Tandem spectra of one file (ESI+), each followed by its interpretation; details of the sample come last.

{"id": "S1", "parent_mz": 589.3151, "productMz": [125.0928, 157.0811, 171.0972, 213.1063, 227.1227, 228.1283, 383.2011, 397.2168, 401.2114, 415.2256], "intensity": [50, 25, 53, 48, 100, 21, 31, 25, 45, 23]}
Not annotated. Retention 5.3 min.

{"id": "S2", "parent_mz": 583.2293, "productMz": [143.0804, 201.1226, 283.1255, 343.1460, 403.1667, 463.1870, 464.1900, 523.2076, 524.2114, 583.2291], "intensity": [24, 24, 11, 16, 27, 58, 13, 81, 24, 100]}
Neutral losses: C2H4O2 to 523.2076, C6H12O6 to 403.1667. Formula candidates: C30H35N2O10+ (score 0.09, explains 87%). Retention 4.9 min.

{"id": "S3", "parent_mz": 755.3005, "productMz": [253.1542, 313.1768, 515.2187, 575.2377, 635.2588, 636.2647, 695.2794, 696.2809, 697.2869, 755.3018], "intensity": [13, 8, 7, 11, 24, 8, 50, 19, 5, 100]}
Neutral losses: C2H4O2 to 695.2794, C6H12O6 to 575.2377. Retention 5.2 min.

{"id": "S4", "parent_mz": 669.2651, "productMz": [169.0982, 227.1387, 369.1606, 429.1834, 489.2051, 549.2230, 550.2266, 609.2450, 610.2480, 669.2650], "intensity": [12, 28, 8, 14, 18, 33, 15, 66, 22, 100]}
Neutral losses: C2H4O2 to 609.2450, C6H12O6 to 489.2051. Retention 5.1 min.

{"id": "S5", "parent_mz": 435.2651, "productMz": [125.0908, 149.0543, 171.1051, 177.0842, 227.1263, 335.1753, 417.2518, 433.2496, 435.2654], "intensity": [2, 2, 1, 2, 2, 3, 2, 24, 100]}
Peaks explained: 417.2518 C27H33N2O2+, 335.1753 C21H23N2O2+. Tentative composition C27H35N2O3+. Retention 5.0 min.

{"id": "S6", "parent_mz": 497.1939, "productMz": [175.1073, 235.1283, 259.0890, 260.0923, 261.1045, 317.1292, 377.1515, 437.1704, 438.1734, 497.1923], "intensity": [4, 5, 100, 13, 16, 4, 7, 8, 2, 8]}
Formula candidates: C26H29N2O8+ (score 0.12, explains 93%). Retention 4.7 min.

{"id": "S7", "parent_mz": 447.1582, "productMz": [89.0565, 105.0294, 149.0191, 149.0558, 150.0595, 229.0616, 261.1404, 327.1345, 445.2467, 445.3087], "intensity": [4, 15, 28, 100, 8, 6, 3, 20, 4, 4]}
Formula candidates: C22H27N2O6S+ (score 0.09, explains 86%). Retention 4.9 min.

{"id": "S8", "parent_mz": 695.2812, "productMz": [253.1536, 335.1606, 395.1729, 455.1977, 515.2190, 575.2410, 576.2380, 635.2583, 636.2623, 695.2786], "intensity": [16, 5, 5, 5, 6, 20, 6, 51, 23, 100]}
Neutral losses: C2H4O2 to 635.2583, C6H12O6 to 515.2190. Retention 5.2 min.

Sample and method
Sample origin: Homo sapiens
Acquired on: maXis
This injection: clinical group: pregnant; method: C18 RP-UHPLC, positive, Bruker maXis Impact; treatment: after probiotic supplement; material: rectal swab
Dataset: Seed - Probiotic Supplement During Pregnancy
